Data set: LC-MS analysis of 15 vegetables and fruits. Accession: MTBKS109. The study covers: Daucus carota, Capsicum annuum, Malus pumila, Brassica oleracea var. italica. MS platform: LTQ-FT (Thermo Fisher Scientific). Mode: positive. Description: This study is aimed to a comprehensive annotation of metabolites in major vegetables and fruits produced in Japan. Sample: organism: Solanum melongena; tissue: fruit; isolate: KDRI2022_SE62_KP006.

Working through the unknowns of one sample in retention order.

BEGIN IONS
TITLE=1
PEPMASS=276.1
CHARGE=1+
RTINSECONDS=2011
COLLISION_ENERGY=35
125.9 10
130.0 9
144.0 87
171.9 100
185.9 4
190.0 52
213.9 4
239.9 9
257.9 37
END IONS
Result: Ion formula probably C11H18NO7+. This spectrum alone may not be enough to confirm it.

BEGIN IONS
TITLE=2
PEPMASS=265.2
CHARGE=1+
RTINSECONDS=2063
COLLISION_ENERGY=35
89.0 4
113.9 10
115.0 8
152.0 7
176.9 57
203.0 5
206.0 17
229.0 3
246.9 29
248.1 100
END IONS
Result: Ion formula probably C14H21N2O3+. This spectrum alone may not be enough to confirm it.

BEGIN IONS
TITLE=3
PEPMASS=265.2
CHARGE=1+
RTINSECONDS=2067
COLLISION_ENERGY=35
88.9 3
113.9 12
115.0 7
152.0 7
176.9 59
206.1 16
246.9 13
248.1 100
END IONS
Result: Ion formula probably C14H21N2O3+. This spectrum alone may not be enough to confirm it.

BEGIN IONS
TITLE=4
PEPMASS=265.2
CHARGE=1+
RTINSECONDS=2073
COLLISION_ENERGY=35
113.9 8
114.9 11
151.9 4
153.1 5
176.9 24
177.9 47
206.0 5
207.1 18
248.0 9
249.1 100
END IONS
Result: Ion formula probably C14H21N2O3+. This spectrum alone may not be enough to confirm it.

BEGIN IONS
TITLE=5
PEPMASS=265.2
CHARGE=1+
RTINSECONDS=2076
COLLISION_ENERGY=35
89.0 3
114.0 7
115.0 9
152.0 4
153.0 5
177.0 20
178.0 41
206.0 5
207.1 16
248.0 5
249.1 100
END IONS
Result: Ion formula probably C14H21N2O3+. This spectrum alone may not be enough to confirm it.

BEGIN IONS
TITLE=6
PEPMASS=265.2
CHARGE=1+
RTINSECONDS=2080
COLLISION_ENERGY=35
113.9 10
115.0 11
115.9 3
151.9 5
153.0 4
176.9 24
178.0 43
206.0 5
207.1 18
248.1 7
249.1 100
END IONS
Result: Ion formula probably C14H21N2O3+. This spectrum alone may not be enough to confirm it.

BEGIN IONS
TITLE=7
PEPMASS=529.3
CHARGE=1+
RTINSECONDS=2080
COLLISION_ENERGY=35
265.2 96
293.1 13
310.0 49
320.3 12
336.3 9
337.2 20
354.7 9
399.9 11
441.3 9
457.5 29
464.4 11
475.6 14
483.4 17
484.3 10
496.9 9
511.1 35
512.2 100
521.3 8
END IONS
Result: Ion formula probably C28H41N4O6+. This spectrum alone may not be enough to confirm it.

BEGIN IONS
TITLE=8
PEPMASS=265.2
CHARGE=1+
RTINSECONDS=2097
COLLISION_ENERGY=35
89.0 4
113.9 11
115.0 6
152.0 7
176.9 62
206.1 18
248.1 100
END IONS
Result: Ion formula probably C14H21N2O3+. This spectrum alone may not be enough to confirm it.
